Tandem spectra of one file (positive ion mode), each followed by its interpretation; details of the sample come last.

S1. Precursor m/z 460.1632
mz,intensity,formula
130.053,42,
175.076,17,C11H11O2+
199.113,28,C14H15O+
203.072,66,C12H11O3+
217.125,26,C14H17O2+
221.082,100,C12H13O4+
235.043,23,C12H11O3S+
245.120,45,C15H17O3+
277.088,18,C18H13O3+
295.095,18,
Annotation: Best ion formula, uncertain: C20H30NO9S+. Retention 2.8 min.

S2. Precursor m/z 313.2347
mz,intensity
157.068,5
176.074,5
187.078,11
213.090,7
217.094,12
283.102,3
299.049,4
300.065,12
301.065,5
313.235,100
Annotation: Not annotated. Retention 4.7 min.

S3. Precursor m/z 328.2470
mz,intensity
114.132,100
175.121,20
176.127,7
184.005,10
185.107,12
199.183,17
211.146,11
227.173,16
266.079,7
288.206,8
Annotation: Best ion formula, uncertain: C18H34NO4+. Much of the strong signal is not assigned to this ion. Retention 3.3 min.

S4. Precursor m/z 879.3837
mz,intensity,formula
145.032,8,
177.056,100,C10H9O3+
178.060,12,
323.091,30,
324.093,7,
411.190,15,
439.186,49,
440.189,13,
615.233,22,
616.237,8,
Annotation: Ion C48H55N4O12+, likely [M+H]+ of C48H54N4O12; structure open. Retention 4.1 min.

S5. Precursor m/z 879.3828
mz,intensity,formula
145.031,7,
177.057,100,C10H9O3+
178.061,10,
323.090,27,C14H15N2O7+
411.189,15,
439.184,47,
440.189,11,
587.236,7,
615.230,24,
616.236,9,
Annotation: Ion C48H55N4O12+, likely [M+H]+ of C48H54N4O12; structure open. Retention 4.1 min.

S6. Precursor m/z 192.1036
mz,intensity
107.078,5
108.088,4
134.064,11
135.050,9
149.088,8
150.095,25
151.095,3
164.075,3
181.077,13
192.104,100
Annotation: Neutral losses: C2H4 to 164.075, C2H2O to 150.095. Retention 2.3 min.

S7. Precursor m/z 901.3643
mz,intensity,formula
177.057,5,C13H7N+•
178.062,2,
231.019,1,
325.103,2,
418.219,4,
421.221,2,
424.168,4,
439.184,1,
899.355,3,
901.366,100,precursor
Annotation: Best ion formula, uncertain: C48H54N4NaO12+. Another ion of the same compound would help confirm this. Retention 4.1 min.

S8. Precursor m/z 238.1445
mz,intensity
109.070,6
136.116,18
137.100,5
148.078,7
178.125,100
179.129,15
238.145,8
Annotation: Ion formula C13H20NO3+; adduct and structure open. A better scan would help confirm this. Much of the strong signal is not assigned to this ion. Retention 4.7 min.

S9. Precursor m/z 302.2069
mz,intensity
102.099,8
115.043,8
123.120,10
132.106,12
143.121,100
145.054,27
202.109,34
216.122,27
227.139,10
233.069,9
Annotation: Best ion formula, uncertain: C14H28N3O4+. A better scan would help confirm this. Much of the strong signal is not assigned to this ion. Retention 2.9 min.

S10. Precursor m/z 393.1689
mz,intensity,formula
120.998,17,
130.053,100,C8H6N2+•
138.028,20,
154.053,17,C10H6N2+•
164.037,31,
171.078,12,C7H11N2O3+
190.052,17,C10H8NO3+
200.059,16,C5H14NO5S+
217.084,39,C8H13N2O5+
220.099,43,
Annotation: Ion C16H29N2O7S+, likely [M+H]+ of C16H28N2O7S; structure open. Retention 2.8 min.

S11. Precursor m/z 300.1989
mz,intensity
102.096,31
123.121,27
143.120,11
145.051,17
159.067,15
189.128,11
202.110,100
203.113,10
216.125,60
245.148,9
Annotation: Likely magnesium adduct ion: MgC12H31NO4Na+. Retention 2.9 min.

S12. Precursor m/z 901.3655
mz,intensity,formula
270.159,12,C14H21N3NaO+
298.153,13,C15H21N3NaO2+
302.152,18,
411.239,12,
412.240,7,
486.208,7,
712.383,19,C45H50N3O5+
713.390,9,
899.497,7,
901.366,100,precursor
Annotation: Best ion formula, uncertain: C48H54N4NaO12+. Another ion of the same compound would help confirm this. Retention 4.4 min.

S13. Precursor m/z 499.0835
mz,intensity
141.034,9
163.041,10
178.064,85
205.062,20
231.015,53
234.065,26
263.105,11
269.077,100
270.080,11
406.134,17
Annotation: Likely calcium adduct ion: CaC16H24N2O12Na+. Retention 3.0 min.

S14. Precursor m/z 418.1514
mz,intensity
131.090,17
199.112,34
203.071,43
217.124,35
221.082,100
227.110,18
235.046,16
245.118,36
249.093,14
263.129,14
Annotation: Unassigned. Retention 2.4 min.

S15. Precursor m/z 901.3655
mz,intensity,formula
177.055,1,C10H9O3+
217.122,1,
265.156,1,
459.171,1,
503.174,1,
597.212,1,
611.234,1,
612.229,1,
637.222,1,
901.364,100,precursor
Annotation: Best ion formula, uncertain: C48H54N4NaO12+. Another ion of the same compound would help confirm this. Retention 4.3 min.

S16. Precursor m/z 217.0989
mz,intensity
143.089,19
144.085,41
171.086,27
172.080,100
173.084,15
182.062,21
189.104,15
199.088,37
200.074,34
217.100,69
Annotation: Neutral losses: NH3 to 200.074, CO to 189.104, H2O + NH3 to 182.062, CH3NO to 172.080. Retention 2.7 min.

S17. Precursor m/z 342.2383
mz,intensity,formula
183.120,6,
183.149,6,C10H19N2O+
185.163,18,
199.105,9,
199.181,7,C11H23N2O+
203.070,7,
211.148,9,C16H19+
213.064,13,
229.155,100,C11H21N2O3+
282.150,6,
Annotation: Tentatively diprotin A, CCC(C)C(N)C(=O)N1CCCC1C(=O)NC(C(=O)O)C(C)CC or a related isomer (C17H31N3O4, [M+H]+). Retention 3.0 min.
Candidates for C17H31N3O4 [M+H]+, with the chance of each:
- diprotin A, CCC(C)C(N)C(=O)N1CCCC1C(=O)NC(C(=O)O)C(C)CC: 0.34
- CCC(C)C(N)C(=O)N1CCC(C(=O)NC(C(=O)O)C(C)C)CC1: 0.04
- none of these: 0.62

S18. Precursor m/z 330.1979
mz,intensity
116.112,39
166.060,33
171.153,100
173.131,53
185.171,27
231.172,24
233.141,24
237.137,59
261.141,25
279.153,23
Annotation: No confident match or formula. Retention 2.8 min.

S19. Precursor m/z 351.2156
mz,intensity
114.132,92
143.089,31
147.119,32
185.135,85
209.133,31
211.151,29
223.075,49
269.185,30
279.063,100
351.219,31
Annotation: Ion C20H31O5+, likely [M+H]+ of C20H30O5; structure open. Much of the strong signal is not assigned to this ion. Retention 4.2 min.

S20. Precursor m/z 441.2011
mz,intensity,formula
117.038,4,
145.032,35,
149.063,4,
177.056,100,C10H9O3+
178.061,10,
265.156,8,C14H21N2O3+
Annotation: Tentatively Diferuloyl putrescine, COc1cc(C=CC(=O)NCCCCNC(=O)C=Cc2ccc(O)c(OC)c2)ccc1O or a related isomer (C24H28N2O6, [M+H]+). A better scan would help confirm this. Retention 3.6 min.
Candidates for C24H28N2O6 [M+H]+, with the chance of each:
- Diferuloyl putrescine, COc1cc(C=CC(=O)NCCCCNC(=O)C=Cc2ccc(O)c(OC)c2)ccc1O: 0.35
- none of these: 0.65

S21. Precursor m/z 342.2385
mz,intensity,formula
183.153,16,
185.074,11,
185.168,8,
199.182,10,C11H23N2O+
213.068,5,
213.164,7,C16H21+
229.155,100,C11H21N2O3+
230.161,7,
Annotation: Tentatively diprotin A, CCC(C)C(N)C(=O)N1CCCC1C(=O)NC(C(=O)O)C(C)CC or a related isomer (C17H31N3O4, [M+H]+). Likely class: Carboxylic acids and derivatives. Retention 3.0 min.
Candidates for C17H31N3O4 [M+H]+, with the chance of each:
- diprotin A, CCC(C)C(N)C(=O)N1CCCC1C(=O)NC(C(=O)O)C(C)CC: 0.31
- CCC(C)C(N)C(=O)N1CCC(C(=O)NC(C(=O)O)C(C)C)CC1: 0.06
- CC(C)CC(N)C(=O)N1CCC(C(=O)NC(C(=O)O)C(C)C)CC1: 0.03
- Ile-Pro-Leu, CCC(C)C(N)C(=O)N1CCCC1C(=O)NC(CC(C)C)C(=O)O: 0.03
- none of these: 0.57

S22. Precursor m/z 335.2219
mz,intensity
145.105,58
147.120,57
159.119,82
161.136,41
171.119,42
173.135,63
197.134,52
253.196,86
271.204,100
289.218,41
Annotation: Ion formula C20H31O4+; adduct and structure open. Another ion of the same compound would help confirm this. Much of the strong signal is not assigned to this ion. Retention 4.5 min.

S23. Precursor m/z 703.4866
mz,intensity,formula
114.132,39,
175.120,9,C6H15N4O2+
261.196,6,
289.190,20,
302.219,7,
402.273,37,C18H36N5O5+
403.279,11,
529.373,21,C25H49N6O6+
530.375,7,
703.486,100,precursor
Annotation: Best ion formula, uncertain: C36H63N8O6+. Retention 3.5 min.
Candidates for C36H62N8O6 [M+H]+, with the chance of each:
- CCC(C)C(C(=O)NC(CCCN=C(N)N)C(=O)O)N(C)C(=O)C(CC(C)C)NC(=O)C(Cc1ccccc1)NC(=O)C(CC(C)C)N(C)C: 0.17
- none of these: 0.83

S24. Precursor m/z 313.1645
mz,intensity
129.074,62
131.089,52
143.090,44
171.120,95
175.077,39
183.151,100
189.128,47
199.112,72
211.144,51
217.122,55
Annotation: Ion formula C16H25O6+; adduct and structure open. A better scan would help confirm this. Much of the strong signal is not assigned to this ion. Retention 3.9 min.

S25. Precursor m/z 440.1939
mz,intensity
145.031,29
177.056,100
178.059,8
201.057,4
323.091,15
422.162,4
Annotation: Reads as metal adduct ion. Retention 4.1 min.

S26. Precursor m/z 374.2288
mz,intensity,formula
120.085,13,
132.106,19,
158.119,28,C8H16NO2+
196.146,97,C10H18N3O+
197.130,100,C10H17N2O2+
198.129,25,C14H16N+
214.155,29,C10H20N3O2+
215.139,76,C10H19N2O3+
216.142,13,
243.088,37,C11H15O6+
Annotation: Ion C17H32N3O6+, likely [M+H]+ of C17H31N3O6; structure open. Retention 2.8 min.

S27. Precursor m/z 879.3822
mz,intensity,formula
177.056,100,C10H9O3+
178.061,12,
265.155,38,C14H21N2O3+
291.134,52,C15H19N2O4+
325.107,35,
351.085,33,C15H15N2O8+
439.186,50,
440.189,12,
703.336,29,
704.338,11,
Annotation: Ion C48H55N4O12+, likely [M+H]+ of C48H54N4O12; structure open. Retention 4.4 min.
Candidates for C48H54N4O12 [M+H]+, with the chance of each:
- COc1cc(C=CC(=O)NCCCCNC(=O)C=Cc2cc(OC)c3c(c2)C(C(=O)NCCCCNC(=O)C=Cc2ccc(O)c(OC)c2)C(c2ccc(O)c(OC)c2)O3)ccc1O (in silico): 0.12
- none of these: 0.88

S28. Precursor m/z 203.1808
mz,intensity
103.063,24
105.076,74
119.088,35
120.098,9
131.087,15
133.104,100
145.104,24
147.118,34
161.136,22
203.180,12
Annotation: Ion formula C15H23+; adduct and structure open. Much of the strong signal is not assigned to this ion. Retention 4.8 min.

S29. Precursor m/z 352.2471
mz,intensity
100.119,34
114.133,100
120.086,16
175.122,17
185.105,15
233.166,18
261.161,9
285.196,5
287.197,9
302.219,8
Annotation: Best ion formula, uncertain: C20H34NO4+. A better scan would help confirm this. Much of the strong signal is not assigned to this ion. Retention 3.5 min.

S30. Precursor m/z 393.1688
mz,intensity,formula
120.998,21,
130.054,100,C8H6N2+•
136.079,19,C5H14NOS+
138.028,12,
154.052,19,C10H6N2+•
164.037,24,
166.052,24,
171.077,13,C7H11N2O3+
217.082,21,C8H13N2O5+
220.096,38,
Annotation: Ion C16H29N2O7S+, likely [M+H]+ of C16H28N2O7S; structure open. A better scan would help confirm this. Retention 2.8 min.

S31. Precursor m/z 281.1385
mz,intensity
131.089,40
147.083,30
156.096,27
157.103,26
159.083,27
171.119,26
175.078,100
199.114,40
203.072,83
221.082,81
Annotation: By mass alone: 171.119 C13H15+, 157.103 C12H13+. Retention 3.2 min.

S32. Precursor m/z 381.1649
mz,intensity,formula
137.027,5,
178.052,6,
204.067,20,C11H10NO3+
222.077,100,C11H12NO4+
223.080,11,
232.062,5,C12H10NO4+
Annotation: Ion C18H25N2O7+, likely [M+H]+ of C18H24N2O7; structure open. Likely class: Carboxylic acids and derivatives. Retention 3.2 min.

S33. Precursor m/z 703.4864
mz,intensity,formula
114.132,47,
175.122,11,
185.105,9,C7H13N4O2+
261.195,9,
289.190,20,
402.274,41,C18H36N5O5+
403.276,8,
529.373,24,C25H49N6O6+
530.376,10,
703.486,100,precursor
Annotation: Best ion formula, uncertain: C36H63N8O6+. Retention 3.6 min.
Candidates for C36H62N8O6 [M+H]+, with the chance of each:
- CCC(C)C(C(=O)NC(CCCN=C(N)N)C(=O)O)N(C)C(=O)C(CC(C)C)NC(=O)C(Cc1ccccc1)NC(=O)C(CC(C)C)N(C)C: 0.17
- none of these: 0.83

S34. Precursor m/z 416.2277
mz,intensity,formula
99.051,8,
115.044,10,
123.121,25,
145.054,19,C9H7NO+•
159.068,39,C10H9NO+•
202.109,100,C9H16NO4+
203.110,10,
216.125,90,C10H18NO4+
217.129,10,
416.225,11,
Annotation: Ion C20H34NO8+, likely [M+H]+ of C20H33NO8; structure open. A better scan would help confirm this. Retention 2.8 min.

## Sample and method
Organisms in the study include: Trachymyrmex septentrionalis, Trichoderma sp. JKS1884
Instrument: maXis
Sample: material: fungus garden; treatment: Trichoderma sp. JKS1884; time: day 4; extract: dichloromethane:methanol 2:1
Dataset: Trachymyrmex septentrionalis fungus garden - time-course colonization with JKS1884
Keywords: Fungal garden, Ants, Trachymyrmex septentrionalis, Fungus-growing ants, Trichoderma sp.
